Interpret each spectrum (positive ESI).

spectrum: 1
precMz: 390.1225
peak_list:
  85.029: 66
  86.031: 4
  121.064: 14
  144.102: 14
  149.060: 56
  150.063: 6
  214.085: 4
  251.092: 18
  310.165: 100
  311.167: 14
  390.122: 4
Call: C16H24NO8S+; most likely C16H23NO8S as [M+H]+. No structure assigned. Elutes at 2.5 min.
Chance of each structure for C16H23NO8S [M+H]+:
  C[N+](C)(C)CC(CC(=O)[O-])OC(=O)CCc1cccc(OS(=O)(=O)O)c1 (in silico) 0.16
  none of these 0.84
Peak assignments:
  85.029: C4H5O2+
  121.064: C8H9O+
  144.102: C7H14NO2+
  149.060: C9H9O2+
  251.092: C13H15O5+
  310.165: C16H24NO5+ (loss of SO3)
  390.122: C16H24NO8S+ precursor

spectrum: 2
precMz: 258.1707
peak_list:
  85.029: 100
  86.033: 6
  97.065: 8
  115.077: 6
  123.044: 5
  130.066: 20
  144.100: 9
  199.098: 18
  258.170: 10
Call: A weak lead: CAR 6:1, C13H23NO4, [M+H]+. Elutes at 2.5 min.
Peak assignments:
  85.029: C4H5O2+
  97.065: C6H9O+
  123.044: C7H7O2+
  130.066: C9H8N+
  258.170: C13H24NO4+ precursor

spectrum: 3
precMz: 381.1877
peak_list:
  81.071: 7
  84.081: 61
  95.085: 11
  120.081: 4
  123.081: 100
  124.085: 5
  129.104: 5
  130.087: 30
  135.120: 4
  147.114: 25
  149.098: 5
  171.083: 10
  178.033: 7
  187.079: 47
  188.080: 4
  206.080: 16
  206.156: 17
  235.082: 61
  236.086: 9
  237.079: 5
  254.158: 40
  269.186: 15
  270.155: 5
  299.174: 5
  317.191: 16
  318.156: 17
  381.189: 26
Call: Small ions: 130.087 C6H12NO2+, 123.081 C8H11O+, 84.081 C5H10N+. No confident formula. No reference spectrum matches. Elutes at 2.6 min.

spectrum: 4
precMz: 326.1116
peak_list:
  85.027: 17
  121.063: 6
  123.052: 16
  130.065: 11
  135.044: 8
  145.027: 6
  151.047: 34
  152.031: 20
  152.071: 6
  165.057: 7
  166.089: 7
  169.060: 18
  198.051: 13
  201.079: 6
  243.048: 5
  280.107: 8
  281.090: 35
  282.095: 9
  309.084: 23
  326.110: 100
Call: [M+Na]+ of C15H17N3O4, probably indol-3-ylacetylglutamine, NC(=O)CCC(NC(=O)Cc1c[nH]c2ccccc12)C(=O)O. Class: Carboxylic acids and derivatives. Elutes at 2.6 min.
Chance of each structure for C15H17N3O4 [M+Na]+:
  indol-3-ylacetylglutamine, NC(=O)CCC(NC(=O)Cc1c[nH]c2ccccc12)C(=O)O 0.73
  NC(=O)CCC(NC(=O)Cc1cc2ccccc2[nH]1)C(=O)O 0.04
  none of these 0.23
Peak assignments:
  123.052: C4H8N2NaO+
  130.065: C9H8N+ indolylmethyl (quinolinium)
  135.044: C8H7O2+
  145.027: C7H6NaO2+
  151.047: C5H8N2NaO2+
  152.031: C5H7NNaO3+
  152.071: C8H10NO2+
  165.057: C12H7N+•
  198.051: C7H8N3O4+
  201.079: C12H11NO2+•
  280.107: C14H15N3NaO2+ (loss of CH2O2)
  281.090: C14H14N2NaO3+ (loss of CH3NO)
  309.084: C15H14N2NaO4+ (loss of NH3)
  326.110: C15H17N3NaO4+ precursor

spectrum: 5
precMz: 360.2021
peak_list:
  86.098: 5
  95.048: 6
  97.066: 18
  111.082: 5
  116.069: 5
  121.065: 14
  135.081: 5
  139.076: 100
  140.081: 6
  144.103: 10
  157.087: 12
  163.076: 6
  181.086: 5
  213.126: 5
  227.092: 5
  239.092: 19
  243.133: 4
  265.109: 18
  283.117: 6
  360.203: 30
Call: C17H30NO7+; most likely C17H29NO7 as [M+H]+. No structure assigned. A better scan would help confirm this. Elutes at 2.6 min.
Peak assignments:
  95.048: C6H7O+
  97.066: C6H9O+
  121.065: C8H9O+
  135.081: C9H11O+
  139.076: C8H11O2+
  144.103: C7H14NO2+
  163.076: C10H11O2+
  181.086: C10H13O3+
  227.092: C11H15O5+
  360.203: C17H30NO7+ precursor

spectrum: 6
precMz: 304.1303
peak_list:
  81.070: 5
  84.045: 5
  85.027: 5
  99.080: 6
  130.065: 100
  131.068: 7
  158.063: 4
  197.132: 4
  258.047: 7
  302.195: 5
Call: Tentatively indol-3-ylacetylglutamine, NC(=O)CCC(NC(=O)Cc1c[nH]c2ccccc12)C(=O)O (C15H17N3O4, [M+H]+). Another ion of the same compound would help confirm this. Elutes at 2.6 min.
Peak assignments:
  81.070: C6H9+
  84.045: C4H6NO+
  99.080: C6H11O+
  130.065: C9H8N+

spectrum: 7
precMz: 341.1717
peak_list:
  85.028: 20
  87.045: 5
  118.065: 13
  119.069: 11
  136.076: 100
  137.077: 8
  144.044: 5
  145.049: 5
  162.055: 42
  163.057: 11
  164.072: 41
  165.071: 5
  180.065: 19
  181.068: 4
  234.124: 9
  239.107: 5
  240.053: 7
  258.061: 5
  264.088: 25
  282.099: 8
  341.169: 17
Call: Small ions: 136.076 C8H10NO+, 118.065 C8H8N+, 85.028 C4H5O2+. No confident formula. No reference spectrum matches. Elutes at 2.7 min.

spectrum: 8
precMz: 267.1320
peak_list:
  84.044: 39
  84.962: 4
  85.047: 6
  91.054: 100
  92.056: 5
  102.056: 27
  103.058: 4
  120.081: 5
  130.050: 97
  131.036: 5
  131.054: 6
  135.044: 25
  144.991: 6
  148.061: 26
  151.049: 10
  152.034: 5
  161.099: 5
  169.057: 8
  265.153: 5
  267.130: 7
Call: [M+Na]+ of C11H20N2O4, probably hexanoylglutamine, CCCCCC(=O)NC(CCC(N)=O)C(=O)O. Class: Carboxylic acids and derivatives. Another ion of the same compound would help confirm this. Elutes at 2.7 min.
Peak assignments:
  84.044: C4H6NO+
  91.054: C7H7+
  102.056: C4H8NO2+
  120.081: C8H10N+
  130.050: C5H8NO3+ (piece *C(CCC(N)=O)C(=O)O)
  135.044: C8H7O2+
  148.061: C5H10NO4+
  151.049: C5H8N2NaO2+
  267.130: C11H20N2NaO4+ precursor

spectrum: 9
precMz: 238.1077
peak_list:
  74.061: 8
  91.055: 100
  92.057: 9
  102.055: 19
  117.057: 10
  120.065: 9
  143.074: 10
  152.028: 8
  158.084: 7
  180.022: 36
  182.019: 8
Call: C12H16NO4+; most likely C12H15NO4 as [M+H]+. No structure assigned. Elutes at 2.7 min.
Peak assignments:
  74.061: C3H8NO+
  91.055: C7H7+
  102.055: C4H8NO2+
  120.065: C4H10NO3+
  143.074: C10H9N+•

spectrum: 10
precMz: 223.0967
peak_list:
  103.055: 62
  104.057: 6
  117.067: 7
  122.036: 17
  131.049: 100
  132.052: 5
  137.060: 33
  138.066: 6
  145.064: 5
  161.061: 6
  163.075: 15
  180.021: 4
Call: C12H15O4+; most likely C12H14O4 as [M+H]+. No structure assigned. Elutes at 2.8 min.
Peak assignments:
  103.055: C8H7+
  122.036: C7H6O2+•
  131.049: C9H7O+ (loss of C3H8O3)
  137.060: C8H9O2+ (loss of C4H6O2)
  145.064: C10H9O+ (loss of C2H6O3)
  161.061: C10H9O2+ (loss of C2H6O2)
  163.075: C10H11O2+ (loss of C2H4O2)

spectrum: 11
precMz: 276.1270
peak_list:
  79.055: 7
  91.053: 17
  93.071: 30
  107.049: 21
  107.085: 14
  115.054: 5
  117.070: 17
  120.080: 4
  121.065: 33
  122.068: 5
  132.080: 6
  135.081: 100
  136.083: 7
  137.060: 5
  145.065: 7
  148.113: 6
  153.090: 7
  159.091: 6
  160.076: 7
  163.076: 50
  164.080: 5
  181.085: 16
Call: Tentative composition C12H22NO4S+. Elutes at 2.8 min.
Peak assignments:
  79.055: C6H7+
  91.053: C7H7+
  93.071: C7H9+
  107.049: C7H7O+
  115.054: C9H7+
  117.070: C9H9+
  121.065: C8H9O+
  135.081: C9H11O+
  137.060: C8H9O2+
  145.065: C10H9O+
  160.076: C10H10NO+
  163.076: C10H11O2+

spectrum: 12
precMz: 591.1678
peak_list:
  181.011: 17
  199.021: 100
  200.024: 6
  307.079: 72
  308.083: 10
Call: Tentative composition C26H32NaO14+. Class: Organooxygen compounds. Elutes at 2.8 min.
Peak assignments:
  181.011: C6H6NaO5+
  199.021: C6H8NaO6+
  307.079: C13H16NaO7+

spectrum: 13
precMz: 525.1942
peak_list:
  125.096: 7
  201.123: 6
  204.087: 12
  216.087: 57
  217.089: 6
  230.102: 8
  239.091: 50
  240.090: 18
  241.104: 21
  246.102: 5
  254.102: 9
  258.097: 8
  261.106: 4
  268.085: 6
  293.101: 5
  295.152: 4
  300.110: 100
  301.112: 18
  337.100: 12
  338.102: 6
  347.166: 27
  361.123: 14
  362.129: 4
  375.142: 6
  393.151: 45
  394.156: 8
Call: Tentatively COC(=O)NC(C(=O)OC)C(O)Cc1c(C)nc2n(C)c3c(ncn3C3OC(CO)C(O)C3O)c(=O)n12 (C21H28N6O10, [M+H]+). Elutes at 2.8 min.
Chance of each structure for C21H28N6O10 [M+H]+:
  COC(=O)NC(C(=O)OC)C(O)Cc1c(C)nc2n(C)c3c(ncn3C3OC(CO)C(O)C3O)c(=O)n12 0.53
  none of these 0.47
Peak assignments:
  125.096: C8H13O+
  201.123: C9H17N2O3+
  204.087: C8H14NO5+
  230.102: C10H16NO5+
  239.091: C10H13N3O4+•
  240.090: C14H12N2O2+•
  241.104: C8H13N6O3+
  246.102: C16H12N3+
  254.102: C12H16NO5+
  258.097: C11H16NO6+
  295.152: C12H19N6O3+
  300.110: C14H14N5O3+
  337.100: C10H17N4O9+
  361.123: C12H19N5O8+•
  375.142: C16H19N6O5+

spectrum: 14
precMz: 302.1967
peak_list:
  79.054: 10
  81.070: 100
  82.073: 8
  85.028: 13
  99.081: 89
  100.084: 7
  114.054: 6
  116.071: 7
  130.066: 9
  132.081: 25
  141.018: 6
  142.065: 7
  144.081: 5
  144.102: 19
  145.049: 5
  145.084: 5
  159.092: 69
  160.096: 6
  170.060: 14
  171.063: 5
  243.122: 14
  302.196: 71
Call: C15H28NO5+; most likely C15H27NO5 as [M+H]+. No structure assigned. A better scan would help confirm this. Elutes at 2.8 min.
Chance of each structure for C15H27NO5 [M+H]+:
  CC1CCCC(CC(=O)OC(CC(=O)[O-])C[N+](C)(C)C)O1 (in silico) 0.11
  CCC1CCC(CC(=O)OC(CC(=O)[O-])C[N+](C)(C)C)O1 (in silico) 0.03
  none of these 0.86
Peak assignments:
  79.054: C6H7+
  81.070: C6H9+
  85.028: C4H5O2+
  99.081: C6H11O+
  116.071: C5H10NO2+
  132.081: C9H10N+
  141.018: C6H5O4+
  142.065: C10H8N+
  144.081: C10H10N+
  144.102: C7H14NO2+
  145.049: C6H9O4+
  243.122: C12H19O5+ (loss of C3H9N)
  302.196: C15H28NO5+ precursor

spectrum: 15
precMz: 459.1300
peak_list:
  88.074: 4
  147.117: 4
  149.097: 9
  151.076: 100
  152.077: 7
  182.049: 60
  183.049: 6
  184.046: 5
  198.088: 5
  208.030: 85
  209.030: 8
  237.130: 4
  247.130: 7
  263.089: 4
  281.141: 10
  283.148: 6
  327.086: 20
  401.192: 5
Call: Tentatively CSc1nc(NC(=O)NC(C(=O)O)C(C)O)c2ncn(C3OC(CO)C(O)C3O)c2n1 (C16H22N6O8S, [M+H]+). Elutes at 2.9 min.
Chance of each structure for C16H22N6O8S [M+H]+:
  CSc1nc(NC(=O)NC(C(=O)O)C(C)O)c2ncn(C3OC(CO)C(O)C3O)c2n1 0.53
  none of these 0.47
Peak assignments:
  147.117: C11H15+
  149.097: C10H13O+
  182.049: C6H8N5S+
  198.088: C8H12N3O3+
  263.089: C10H11N6O3+
  283.148: C14H23N2O2S+
  327.086: C10H19N2O8S+

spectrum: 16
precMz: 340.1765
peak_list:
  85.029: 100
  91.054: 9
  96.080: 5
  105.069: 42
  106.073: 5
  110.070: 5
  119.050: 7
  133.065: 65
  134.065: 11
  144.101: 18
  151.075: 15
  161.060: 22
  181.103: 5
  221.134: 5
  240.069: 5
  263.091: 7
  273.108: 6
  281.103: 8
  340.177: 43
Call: A weak lead: CAR 10:4;O2, C17H25NO6, [M+H]+. Elutes at 2.9 min.
Peak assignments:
  85.029: C4H5O2+
  91.054: C7H7+
  96.080: C6H10N+
  133.065: C9H9O+
  144.101: C7H14NO2+
  151.075: C9H11O2+
  161.060: C10H9O2+
  340.177: C17H26NO6+ precursor

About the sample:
Source: Homo sapiens
Mass spectrometer: maXis
Preparation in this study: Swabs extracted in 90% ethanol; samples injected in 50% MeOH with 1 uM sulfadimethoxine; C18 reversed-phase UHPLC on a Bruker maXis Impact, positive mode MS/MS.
Material: urine
Treatment: after probiotic supplement
Clinical group: pregnant
Method: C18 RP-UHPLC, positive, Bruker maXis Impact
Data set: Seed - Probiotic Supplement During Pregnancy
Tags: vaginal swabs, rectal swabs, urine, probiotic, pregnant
